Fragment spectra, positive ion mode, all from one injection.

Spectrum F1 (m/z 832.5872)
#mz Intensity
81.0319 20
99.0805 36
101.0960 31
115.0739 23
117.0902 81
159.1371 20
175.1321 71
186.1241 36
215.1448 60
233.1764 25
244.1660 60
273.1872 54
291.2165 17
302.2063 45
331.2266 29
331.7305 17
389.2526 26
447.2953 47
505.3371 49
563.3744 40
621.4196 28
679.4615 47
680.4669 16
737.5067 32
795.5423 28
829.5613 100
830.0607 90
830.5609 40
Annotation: Best ion formula, uncertain: C48H83NO8P+. The call may need more than this one scan. tR 539 s.

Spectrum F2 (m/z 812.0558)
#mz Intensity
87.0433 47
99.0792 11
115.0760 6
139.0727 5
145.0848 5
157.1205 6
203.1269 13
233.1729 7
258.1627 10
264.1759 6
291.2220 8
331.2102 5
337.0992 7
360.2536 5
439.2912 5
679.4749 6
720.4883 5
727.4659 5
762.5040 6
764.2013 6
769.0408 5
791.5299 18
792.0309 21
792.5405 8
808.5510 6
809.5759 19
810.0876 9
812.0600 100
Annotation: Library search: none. No confident formula. Low-mass fragments fit 115.0760 C6H11O2+, 87.0433 C4H7O2+. tR 543 s.

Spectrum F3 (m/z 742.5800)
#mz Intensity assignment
87.0437 15 C4H7O2+
99.0805 28 C6H11O+
101.0952 8 C6H13O+
108.0872 12
117.0914 27 C6H13O2+
137.1039 12
157.1247 17
166.1306 9
175.1315 30
176.1397 9
203.1203 8
224.1643 11 C13H22NO2+
233.1723 31
262.1936 8
262.2525 100 C18H32N+
263.2597 11
291.2169 13 C15H31O5+
349.2564 10 C18H37O6+
503.1050 10
555.4055 10
562.5106 25 C40H66O+•
563.5191 18 C40H67O+
583.4006 9
724.5693 49 C42H78NO8+
725.5872 19
726.5829 11
737.5060 11
742.5699 20
Annotation: Probably HexCer 36:2;O3, C42H79NO9, as [M+H]+. tR 543 s.

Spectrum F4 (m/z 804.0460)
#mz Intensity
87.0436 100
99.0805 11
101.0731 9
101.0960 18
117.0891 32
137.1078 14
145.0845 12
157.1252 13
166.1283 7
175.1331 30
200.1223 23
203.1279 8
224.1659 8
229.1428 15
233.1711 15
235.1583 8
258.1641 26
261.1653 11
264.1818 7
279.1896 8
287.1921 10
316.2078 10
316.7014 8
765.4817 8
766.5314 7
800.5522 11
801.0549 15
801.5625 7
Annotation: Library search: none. No confident formula. Low-mass fragments fit 137.1078 C8H13N2+, 99.0805 C6H11O+, 87.0436 C4H7O2+. tR 543 s.

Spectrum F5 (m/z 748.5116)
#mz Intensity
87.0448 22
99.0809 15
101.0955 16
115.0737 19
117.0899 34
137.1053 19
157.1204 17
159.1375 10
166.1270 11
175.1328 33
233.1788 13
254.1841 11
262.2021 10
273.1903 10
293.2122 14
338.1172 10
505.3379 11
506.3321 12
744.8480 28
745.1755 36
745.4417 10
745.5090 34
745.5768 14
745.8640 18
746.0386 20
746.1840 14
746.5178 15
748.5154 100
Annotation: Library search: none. No confident formula. Low-mass fragments fit 99.0809 C6H11O+, 87.0448 C4H7O2+. tR 543 s.

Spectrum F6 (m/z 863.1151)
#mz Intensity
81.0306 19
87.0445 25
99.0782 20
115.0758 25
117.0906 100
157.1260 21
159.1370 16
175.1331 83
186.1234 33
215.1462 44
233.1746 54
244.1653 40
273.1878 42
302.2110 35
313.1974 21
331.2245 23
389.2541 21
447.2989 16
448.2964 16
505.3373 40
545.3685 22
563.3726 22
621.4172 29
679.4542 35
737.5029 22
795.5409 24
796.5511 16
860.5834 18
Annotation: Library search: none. No confident formula. Low-mass fragments fit 115.0758 C6H11O2+, 87.0445 C4H7O2+. tR 545 s.

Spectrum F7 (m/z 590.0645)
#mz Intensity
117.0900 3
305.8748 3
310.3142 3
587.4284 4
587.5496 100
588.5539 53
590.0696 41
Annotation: Likely inorganic or metal-containing ion. A better scan would help confirm this. tR 545 s.

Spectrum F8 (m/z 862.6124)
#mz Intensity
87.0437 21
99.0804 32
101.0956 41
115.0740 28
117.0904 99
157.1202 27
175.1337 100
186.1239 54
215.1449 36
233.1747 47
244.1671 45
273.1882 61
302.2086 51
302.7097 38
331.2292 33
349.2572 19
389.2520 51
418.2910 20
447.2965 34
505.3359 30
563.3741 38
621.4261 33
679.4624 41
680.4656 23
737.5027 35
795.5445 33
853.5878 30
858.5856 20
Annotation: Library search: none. No confident formula. Low-mass fragments fit 99.0804 C6H11O+, 87.0437 C4H7O2+. tR 546 s.

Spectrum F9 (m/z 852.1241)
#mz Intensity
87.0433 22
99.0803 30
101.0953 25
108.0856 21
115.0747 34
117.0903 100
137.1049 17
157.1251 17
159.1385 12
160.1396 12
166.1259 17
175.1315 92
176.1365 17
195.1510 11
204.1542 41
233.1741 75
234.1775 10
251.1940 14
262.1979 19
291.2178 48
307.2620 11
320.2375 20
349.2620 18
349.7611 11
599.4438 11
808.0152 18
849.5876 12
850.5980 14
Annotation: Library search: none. No confident formula. Low-mass fragments fit 159.1385 C9H19O2+, 87.0433 C4H7O2+. tR 547 s.

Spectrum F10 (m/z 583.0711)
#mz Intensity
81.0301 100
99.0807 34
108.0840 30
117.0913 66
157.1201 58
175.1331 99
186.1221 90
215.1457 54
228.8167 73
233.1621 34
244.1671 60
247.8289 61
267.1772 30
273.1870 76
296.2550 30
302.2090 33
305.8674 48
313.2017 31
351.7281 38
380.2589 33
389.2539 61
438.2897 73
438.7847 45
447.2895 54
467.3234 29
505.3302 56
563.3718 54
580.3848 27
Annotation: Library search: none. No confident formula. Low-mass fragments fit 117.0913 C6H13O2+, 99.0807 C6H11O+. tR 547 s.

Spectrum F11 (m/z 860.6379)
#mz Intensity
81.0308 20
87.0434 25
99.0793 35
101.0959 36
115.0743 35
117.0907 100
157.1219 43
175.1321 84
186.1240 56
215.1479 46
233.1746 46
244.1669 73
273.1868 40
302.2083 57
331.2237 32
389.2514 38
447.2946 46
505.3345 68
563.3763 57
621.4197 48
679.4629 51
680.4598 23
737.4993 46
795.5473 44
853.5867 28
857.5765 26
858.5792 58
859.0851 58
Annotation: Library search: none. No confident formula. Low-mass fragments fit 87.0434 C4H7O2+. tR 548 s.

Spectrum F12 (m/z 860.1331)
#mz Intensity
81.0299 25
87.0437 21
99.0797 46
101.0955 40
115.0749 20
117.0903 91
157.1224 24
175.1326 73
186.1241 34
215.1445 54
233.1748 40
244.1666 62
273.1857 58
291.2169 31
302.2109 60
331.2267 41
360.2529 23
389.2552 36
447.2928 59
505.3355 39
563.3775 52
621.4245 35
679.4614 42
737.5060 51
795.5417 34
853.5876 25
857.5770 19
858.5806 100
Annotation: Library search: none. No confident formula. Low-mass fragments fit 157.1224 C9H17O2+, 87.0437 C4H7O2+. tR 550 s.

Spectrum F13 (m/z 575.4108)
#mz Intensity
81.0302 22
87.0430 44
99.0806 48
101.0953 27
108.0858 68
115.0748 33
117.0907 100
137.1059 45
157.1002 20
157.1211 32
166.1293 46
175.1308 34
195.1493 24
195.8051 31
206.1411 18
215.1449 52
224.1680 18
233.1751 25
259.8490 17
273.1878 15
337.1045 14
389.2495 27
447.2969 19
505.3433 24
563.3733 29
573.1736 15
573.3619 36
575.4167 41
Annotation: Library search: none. No confident formula. Low-mass fragments fit 157.1002 C12H13+, 99.0806 C6H11O+. tR 550 s.

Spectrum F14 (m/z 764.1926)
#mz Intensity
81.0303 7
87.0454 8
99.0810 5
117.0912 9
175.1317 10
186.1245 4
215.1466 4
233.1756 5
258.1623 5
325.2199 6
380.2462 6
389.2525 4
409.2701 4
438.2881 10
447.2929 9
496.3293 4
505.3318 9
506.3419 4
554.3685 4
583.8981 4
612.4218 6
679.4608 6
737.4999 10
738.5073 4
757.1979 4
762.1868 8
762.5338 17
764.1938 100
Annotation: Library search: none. No confident formula. Low-mass fragments fit 117.0912 C6H13O2+, 99.0810 C6H11O+. tR 550 s.

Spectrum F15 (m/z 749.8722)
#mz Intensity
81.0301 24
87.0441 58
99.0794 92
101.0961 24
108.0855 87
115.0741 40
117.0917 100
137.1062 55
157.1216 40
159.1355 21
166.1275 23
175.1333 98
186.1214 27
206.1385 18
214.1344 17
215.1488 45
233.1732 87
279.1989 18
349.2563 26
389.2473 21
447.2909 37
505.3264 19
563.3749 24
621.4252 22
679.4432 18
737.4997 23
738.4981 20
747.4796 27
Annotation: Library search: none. No confident formula. Low-mass fragments fit 117.0917 C6H13O2+, 101.0961 C6H13O+, 87.0441 C4H7O2+. tR 552 s.

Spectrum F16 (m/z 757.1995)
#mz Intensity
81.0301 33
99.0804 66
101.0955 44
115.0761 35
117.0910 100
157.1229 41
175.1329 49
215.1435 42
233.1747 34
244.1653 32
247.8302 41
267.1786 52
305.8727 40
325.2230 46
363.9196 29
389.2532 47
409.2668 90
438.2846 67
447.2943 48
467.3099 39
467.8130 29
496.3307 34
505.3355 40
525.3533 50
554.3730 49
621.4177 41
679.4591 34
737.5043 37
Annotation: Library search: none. No confident formula. Low-mass fragments fit 157.1229 C9H17O2+, 117.0910 C6H13O2+, 115.0761 C6H11O2+, 99.0804 C6H11O+. tR 553 s.

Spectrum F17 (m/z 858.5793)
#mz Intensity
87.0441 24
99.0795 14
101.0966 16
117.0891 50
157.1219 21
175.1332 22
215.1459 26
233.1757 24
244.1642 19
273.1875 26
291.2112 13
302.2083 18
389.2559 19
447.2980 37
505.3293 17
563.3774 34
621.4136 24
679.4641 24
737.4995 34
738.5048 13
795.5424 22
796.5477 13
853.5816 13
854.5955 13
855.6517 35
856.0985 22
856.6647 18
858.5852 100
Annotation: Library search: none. No confident formula. Low-mass fragments fit 101.0966 C6H13O+, 87.0441 C4H7O2+. tR 554 s.

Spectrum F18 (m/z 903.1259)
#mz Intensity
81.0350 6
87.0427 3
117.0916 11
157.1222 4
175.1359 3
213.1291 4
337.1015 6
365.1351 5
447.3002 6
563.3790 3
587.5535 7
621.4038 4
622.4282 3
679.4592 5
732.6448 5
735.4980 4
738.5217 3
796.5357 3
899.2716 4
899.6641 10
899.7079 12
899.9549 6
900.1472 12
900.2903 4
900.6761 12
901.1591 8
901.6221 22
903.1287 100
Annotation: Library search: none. No confident formula. Low-mass fragments fit 157.1222 C9H17O2+, 117.0916 C6H13O2+. tR 554 s.

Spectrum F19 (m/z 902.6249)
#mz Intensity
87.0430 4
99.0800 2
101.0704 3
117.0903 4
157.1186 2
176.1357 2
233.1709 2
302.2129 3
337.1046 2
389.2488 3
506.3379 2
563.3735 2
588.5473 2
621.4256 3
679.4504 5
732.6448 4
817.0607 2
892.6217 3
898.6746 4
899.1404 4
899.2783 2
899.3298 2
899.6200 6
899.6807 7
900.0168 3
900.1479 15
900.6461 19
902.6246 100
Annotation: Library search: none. No confident formula. Low-mass fragments fit 101.0704 C4H9N2O+, 87.0430 C4H7O2+. tR 555 s.

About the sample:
Organism or sample type: Homo sapiens
MS platform: maXis
Study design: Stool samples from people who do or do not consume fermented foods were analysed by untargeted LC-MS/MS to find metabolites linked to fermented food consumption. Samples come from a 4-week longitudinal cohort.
This injection: material: feces
Project: Danone fermentation study
